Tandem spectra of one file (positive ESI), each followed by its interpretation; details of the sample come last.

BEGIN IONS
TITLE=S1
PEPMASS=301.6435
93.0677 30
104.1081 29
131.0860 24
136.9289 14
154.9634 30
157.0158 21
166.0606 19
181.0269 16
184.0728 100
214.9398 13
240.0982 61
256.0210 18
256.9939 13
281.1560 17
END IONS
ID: No confident match or formula. RT = 472 s

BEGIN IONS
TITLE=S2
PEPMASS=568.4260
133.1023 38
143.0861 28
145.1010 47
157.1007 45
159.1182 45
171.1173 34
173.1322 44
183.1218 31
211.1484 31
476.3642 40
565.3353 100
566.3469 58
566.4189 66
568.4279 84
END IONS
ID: Low-mass fragments fit 173.1322 C13H17+, 171.1173 C13H15+, 145.1010 C11H13+. RT = 705 s

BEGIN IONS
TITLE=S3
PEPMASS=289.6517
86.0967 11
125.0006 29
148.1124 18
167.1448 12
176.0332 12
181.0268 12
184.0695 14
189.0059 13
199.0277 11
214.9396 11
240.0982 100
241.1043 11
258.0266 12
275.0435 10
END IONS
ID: Low-mass fragments fit 86.0967 C5H12N+. RT = 474 s

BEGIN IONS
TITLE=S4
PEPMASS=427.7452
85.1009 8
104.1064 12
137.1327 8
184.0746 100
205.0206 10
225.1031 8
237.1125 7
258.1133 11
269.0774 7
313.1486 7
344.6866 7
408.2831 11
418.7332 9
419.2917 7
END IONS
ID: Low-mass fragments fit 137.1327 C10H17+, 85.1009 C6H13+. RT = 721 s

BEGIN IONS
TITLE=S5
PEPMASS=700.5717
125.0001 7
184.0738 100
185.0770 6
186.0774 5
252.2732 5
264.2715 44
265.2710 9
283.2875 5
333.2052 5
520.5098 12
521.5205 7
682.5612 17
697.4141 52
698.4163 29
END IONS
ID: Losses from the precursor: H2O to 682.5612, C6H12O6 to 520.5098. RT = 759 s

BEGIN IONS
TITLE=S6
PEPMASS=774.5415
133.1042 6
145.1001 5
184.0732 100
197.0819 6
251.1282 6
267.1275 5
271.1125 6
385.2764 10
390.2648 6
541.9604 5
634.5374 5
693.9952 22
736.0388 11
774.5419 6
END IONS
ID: Best ion formula, uncertain: C45H77NO7P+. A better scan would help confirm this. RT = 862 s

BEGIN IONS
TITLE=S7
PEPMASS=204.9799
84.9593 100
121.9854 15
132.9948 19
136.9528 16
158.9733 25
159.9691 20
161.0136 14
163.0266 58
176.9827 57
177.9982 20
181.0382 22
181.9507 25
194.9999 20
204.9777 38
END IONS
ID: Reads as inorganic or metal-containing ion. RT = 36 s

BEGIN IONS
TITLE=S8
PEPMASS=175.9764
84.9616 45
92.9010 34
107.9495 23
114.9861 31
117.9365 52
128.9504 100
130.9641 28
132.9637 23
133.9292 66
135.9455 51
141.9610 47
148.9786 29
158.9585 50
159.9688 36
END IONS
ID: Reads as inorganic or metal-containing ion. RT = 901 s

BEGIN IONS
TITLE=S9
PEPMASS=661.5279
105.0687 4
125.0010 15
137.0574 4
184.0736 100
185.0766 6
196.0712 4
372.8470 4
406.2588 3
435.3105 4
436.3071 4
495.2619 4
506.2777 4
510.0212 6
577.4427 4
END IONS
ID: Probably SM 31:1;O2, C36H73N2O6P, as [M+H]+. RT = 661 s

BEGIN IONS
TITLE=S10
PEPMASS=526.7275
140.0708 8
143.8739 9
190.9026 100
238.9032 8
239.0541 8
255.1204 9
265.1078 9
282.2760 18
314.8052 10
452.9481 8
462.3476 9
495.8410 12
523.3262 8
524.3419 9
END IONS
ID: Low-mass fragments fit 140.0708 C7H10NO2+. RT = 843 s

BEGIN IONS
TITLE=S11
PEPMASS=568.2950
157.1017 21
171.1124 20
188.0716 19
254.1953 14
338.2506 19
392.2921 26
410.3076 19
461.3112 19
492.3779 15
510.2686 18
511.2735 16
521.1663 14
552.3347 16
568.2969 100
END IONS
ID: Best ion formula, uncertain: C29H46NO8S+. A better scan would help confirm this. RT = 271 s

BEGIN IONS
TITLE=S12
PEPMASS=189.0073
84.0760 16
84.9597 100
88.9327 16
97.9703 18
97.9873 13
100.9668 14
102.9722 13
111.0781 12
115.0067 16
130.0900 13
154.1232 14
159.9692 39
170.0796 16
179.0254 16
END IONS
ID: Losses from the precursor: C2H2O3 to 115.0067. RT = 33 s

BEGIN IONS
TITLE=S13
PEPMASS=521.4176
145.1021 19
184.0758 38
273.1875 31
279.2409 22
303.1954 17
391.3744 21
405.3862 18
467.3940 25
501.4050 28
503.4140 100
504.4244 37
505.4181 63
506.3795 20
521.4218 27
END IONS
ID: Low-mass fragments fit 145.1021 C11H13+. RT = 668 s

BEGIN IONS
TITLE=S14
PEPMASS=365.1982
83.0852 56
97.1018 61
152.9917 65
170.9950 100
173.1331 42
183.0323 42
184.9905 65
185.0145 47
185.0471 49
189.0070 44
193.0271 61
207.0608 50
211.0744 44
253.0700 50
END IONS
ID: Low-mass fragments fit 173.1331 C13H17+, 97.1018 C7H13+, 83.0852 C6H11+. RT = 655 s

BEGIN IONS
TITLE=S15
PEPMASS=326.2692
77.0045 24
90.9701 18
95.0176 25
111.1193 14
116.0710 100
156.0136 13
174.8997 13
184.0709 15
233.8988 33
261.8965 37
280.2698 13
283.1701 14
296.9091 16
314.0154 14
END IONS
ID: Low-mass fragments fit 116.0710 C5H10NO2+. RT = 537 s

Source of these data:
Organism: Homo sapiens
Mass spectrometer: maXis 4G
Preparation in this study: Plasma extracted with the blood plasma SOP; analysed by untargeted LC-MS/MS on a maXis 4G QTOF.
Material: blood plasma
Clinical group: healthy
Data set: Nobel twin study blood plasma
MassIVE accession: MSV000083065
